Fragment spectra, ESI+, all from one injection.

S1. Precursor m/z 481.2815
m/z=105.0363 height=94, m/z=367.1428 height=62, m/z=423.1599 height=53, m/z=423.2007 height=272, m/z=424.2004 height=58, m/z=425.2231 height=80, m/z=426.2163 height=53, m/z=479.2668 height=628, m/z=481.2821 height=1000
Best ion formula, uncertain: C24H42NaO8+. Another ion of the same compound would help confirm this. Retention 8.3 min.

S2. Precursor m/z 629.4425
m/z=97.0661 height=96 ion=C6H9O+, m/z=115.0761 height=1000 ion=C6H11O2+, m/z=117.0928 height=107 ion=C6H13O2+, m/z=157.1244 height=63 ion=C9H17O2+, m/z=173.1187 height=129 ion=C9H17O3+, m/z=233.1765 height=116 ion=C12H25O4+, m/z=267.0109 height=96, m/z=311.1860 height=149, m/z=329.1946 height=155, m/z=369.2234 height=97 ion=C18H34NaO6+, m/z=387.2391 height=239, m/z=445.2827 height=199, m/z=446.2799 height=62, m/z=503.3207 height=96, m/z=505.3358 height=67, m/z=562.3690 height=83, m/z=563.3860 height=77, m/z=627.4406 height=81
Best ion formula, uncertain: C36H62NaO7+. A better scan would help confirm this. Retention 8.7 min.

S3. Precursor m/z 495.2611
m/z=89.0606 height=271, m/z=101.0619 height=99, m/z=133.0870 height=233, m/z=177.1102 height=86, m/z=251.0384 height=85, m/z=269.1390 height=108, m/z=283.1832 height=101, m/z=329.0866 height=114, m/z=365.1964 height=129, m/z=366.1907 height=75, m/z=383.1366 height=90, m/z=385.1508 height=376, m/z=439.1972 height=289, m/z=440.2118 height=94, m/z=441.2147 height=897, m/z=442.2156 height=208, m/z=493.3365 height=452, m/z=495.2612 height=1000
Best ion formula, uncertain: C30H40O4P+. A better scan would help confirm this. Retention 8.1 min.

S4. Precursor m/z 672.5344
m/z=85.1039 height=142, m/z=89.0618 height=729, m/z=133.0873 height=1000, m/z=134.0907 height=163, m/z=163.0748 height=225 ion=C10H11O2+, m/z=177.1155 height=560, m/z=197.2283 height=279 ion=C14H29+, m/z=265.1693 height=150, m/z=459.2829 height=112, m/z=655.4965 height=242, m/z=669.4348 height=157, m/z=672.5290 height=212
Best ion formula, uncertain: C38H74NO8+. A better scan would help confirm this. Retention 8.0 min.

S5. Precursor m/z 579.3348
m/z=152.9957 height=78 ion=C3H6O5P+, m/z=162.9804 height=71 ion=C4H4O5P+, m/z=180.9907 height=504 ion=C4H6O6P+, m/z=199.0012 height=84, m/z=216.9912 height=77 ion=C7H6O6P+, m/z=219.0067 height=76, m/z=235.0015 height=358, m/z=237.0539 height=92, m/z=244.9864 height=206 ion=C8H6O7P+, m/z=262.9968 height=1000, m/z=263.9998 height=90, m/z=281.0066 height=38, m/z=291.0650 height=36, m/z=293.1162 height=35, m/z=319.0598 height=158, m/z=375.1242 height=59, m/z=393.1350 height=53 ion=C16H26O9P+, m/z=449.1977 height=82 ion=C20H34O9P+
Best ion formula, uncertain: C28H52O10P+. A better scan would help confirm this. Retention 8.2 min.
Structure candidates for C28H51O10P [M+H]+, most likely first: CCCCOC(=O)CC(C(=O)OCCCC)P(=O)(OCCCC)C(CC(=O)OCCCC)C(=O)OCCCC (in silico), p=11%; not listed, p=89%

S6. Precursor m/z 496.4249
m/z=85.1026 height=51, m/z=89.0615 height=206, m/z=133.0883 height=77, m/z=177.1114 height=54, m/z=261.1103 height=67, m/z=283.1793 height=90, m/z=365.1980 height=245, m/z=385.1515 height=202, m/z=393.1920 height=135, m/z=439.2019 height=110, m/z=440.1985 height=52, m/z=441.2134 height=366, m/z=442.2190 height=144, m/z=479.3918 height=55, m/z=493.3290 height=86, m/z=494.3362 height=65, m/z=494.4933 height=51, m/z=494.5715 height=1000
Best ion formula, uncertain: C26H58NO7+. A better scan would help confirm this. Some main peaks are unassigned, so the spectrum may be mixed. Retention 8.1 min.

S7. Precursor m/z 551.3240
m/z=89.0617 height=13, m/z=129.0191 height=12 ion=C5H5O4+, m/z=139.0036 height=12, m/z=157.0148 height=12, m/z=338.1100 height=12, m/z=391.1791 height=14, m/z=421.1861 height=18 ion=C26H26FO4+, m/z=449.2552 height=82 ion=C31H33N2O+, m/z=450.2597 height=26, m/z=451.2672 height=51, m/z=452.2715 height=17, m/z=477.2487 height=95 ion=C30H34FO4+, m/z=478.2557 height=38, m/z=493.2447 height=24, m/z=495.2575 height=38, m/z=496.2634 height=12, m/z=549.3091 height=127, m/z=551.3246 height=1000 ion=C33H44FN2O4+ (precursor)
C33H44FN2O4+; most likely C33H43FN2O4 as [M+H]+. No structure assigned. A better scan would help confirm this. Retention 8.4 min.
Structure candidates for C33H43FN2O4 [M+H]+, most likely first: Cc1nc2c(cc(C3CCC(C)(C)CC3)n2C)c(-c2cc(F)c3c(c2C)CCCO3)c1C(OC(C)(C)C)C(=O)O, p=27%; not listed, p=73%

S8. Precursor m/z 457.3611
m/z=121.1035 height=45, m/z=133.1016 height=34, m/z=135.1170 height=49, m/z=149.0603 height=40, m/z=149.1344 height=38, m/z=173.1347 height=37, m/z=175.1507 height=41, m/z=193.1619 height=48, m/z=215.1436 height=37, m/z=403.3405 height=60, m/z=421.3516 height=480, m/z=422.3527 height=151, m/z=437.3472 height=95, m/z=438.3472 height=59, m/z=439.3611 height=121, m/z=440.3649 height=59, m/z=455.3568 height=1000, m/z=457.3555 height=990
Best ion formula, uncertain: C30H47O3+. What was isolated is the M+2 isotope of that ion. Retention 8.1 min.

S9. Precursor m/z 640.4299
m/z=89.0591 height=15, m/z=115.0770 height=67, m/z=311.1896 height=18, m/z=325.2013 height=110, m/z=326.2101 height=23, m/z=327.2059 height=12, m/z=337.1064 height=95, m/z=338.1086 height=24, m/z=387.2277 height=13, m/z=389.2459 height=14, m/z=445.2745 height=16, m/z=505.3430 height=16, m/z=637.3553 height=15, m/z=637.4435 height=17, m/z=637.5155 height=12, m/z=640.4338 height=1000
Small ions: 89.0591 C4H9O2+. Tentative formulas, best first: C35H63NO7P+, score 0.12. Retention 8.7 min.

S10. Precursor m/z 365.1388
m/z=89.0617 height=32, m/z=105.0329 height=31, m/z=151.0958 height=36 ion=C6H15O4+, m/z=243.1033 height=54 ion=C15H15O3+, m/z=251.0492 height=32, m/z=365.1400 height=1000 ion=C20H22NaO5+ (precursor)
C20H22NaO5+; most likely C20H22O5 as [M+Na]+. No structure assigned. A better scan would help confirm this. Retention 8.2 min.

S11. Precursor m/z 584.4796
m/z=71.0885 height=90, m/z=89.0614 height=716 ion=C4H9O2+, m/z=127.1497 height=132 ion=C9H19+, m/z=133.0874 height=1000 ion=C6H13O3+, m/z=177.1125 height=543 ion=C8H17O4+, m/z=197.2253 height=210 ion=C14H29+, m/z=221.1393 height=180 ion=C10H21O5+, m/z=241.2514 height=109 ion=C16H33O+, m/z=285.2806 height=148 ion=C18H37O2+, m/z=371.2324 height=168 ion=C16H35O9+, m/z=395.2148 height=162, m/z=483.3731 height=109, m/z=531.2389 height=94, m/z=558.0124 height=235, m/z=567.4572 height=274, m/z=568.4548 height=111, m/z=581.3463 height=115, m/z=582.3698 height=101
Best ion formula, uncertain: C30H66NO9+. A better scan would help confirm this. Retention 8.1 min.
Structure candidates for C30H62O9 [M+NH4]+, most likely first: CCCCCCCCCCCCCCOCCOCCOCCOCCOCCOCCOCCOCCO, p=31%; not listed, p=69%

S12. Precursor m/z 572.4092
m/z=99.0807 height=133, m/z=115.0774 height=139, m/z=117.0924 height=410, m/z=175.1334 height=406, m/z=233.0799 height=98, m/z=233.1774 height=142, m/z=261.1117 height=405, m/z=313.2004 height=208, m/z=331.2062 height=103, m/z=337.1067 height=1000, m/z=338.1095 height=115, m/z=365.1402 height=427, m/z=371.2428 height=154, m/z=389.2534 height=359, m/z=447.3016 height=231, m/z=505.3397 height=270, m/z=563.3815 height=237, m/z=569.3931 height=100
Small ions: 115.0774 C6H11O2+. Retention 8.2 min.

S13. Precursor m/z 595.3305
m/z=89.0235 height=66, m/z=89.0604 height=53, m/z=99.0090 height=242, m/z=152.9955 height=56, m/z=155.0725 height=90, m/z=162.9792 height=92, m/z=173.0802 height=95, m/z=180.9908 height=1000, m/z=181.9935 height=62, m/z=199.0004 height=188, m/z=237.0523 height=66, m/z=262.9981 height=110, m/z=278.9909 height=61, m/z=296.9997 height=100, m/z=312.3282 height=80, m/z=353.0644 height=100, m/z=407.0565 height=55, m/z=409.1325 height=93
Small ions: 99.0090 C4H3O3+, 89.0604 C4H9O2+. Retention 8.4 min.

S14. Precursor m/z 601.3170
m/z=177.0293 height=29 ion=C4H11NaO4P+, m/z=179.0693 height=122, m/z=259.0361 height=162, m/z=315.0993 height=385, m/z=316.1023 height=54, m/z=427.1912 height=16, m/z=443.1846 height=38, m/z=445.2005 height=20, m/z=471.1797 height=100 ion=C20H33NaO9P+, m/z=472.1815 height=21, m/z=499.2469 height=98, m/z=500.2516 height=28, m/z=501.2626 height=48, m/z=527.2425 height=165 ion=C24H41NaO9P+, m/z=528.2475 height=45, m/z=545.2538 height=166 ion=C24H43NaO10P+, m/z=546.2574 height=49, m/z=601.3172 height=1000 ion=C28H51NaO10P+ (precursor)
C28H51NaO10P+; most likely C28H51O10P as [M+Na]+. No structure assigned. A better scan would help confirm this. Retention 8.2 min.

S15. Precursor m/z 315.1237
m/z=105.0348 height=365 ion=C7H5O+, m/z=149.0608 height=1000 ion=C9H9O2+, m/z=150.0628 height=117
[M+H]+ of C18H18O5; probably Diethylene glycol dibenzoate, O=C(OCCOCCOC(=O)c1ccccc1)c1ccccc1 or a near isomer. Retention 8.5 min.
Structure candidates for C18H18O5 [M+H]+, most likely first: Diethylene glycol dibenzoate, O=C(OCCOCCOC(=O)c1ccccc1)c1ccccc1, p=45%; not listed, p=55%

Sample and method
Organism: Homo sapiens
Instrument: maXis
Preparation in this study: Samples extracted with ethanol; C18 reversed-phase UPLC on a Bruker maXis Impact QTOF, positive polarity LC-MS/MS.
This injection: material: oral cavity swab; clinical group: healthy late preterm infant; method: C18 RP-UPLC maXis Impact positive mode
Accession: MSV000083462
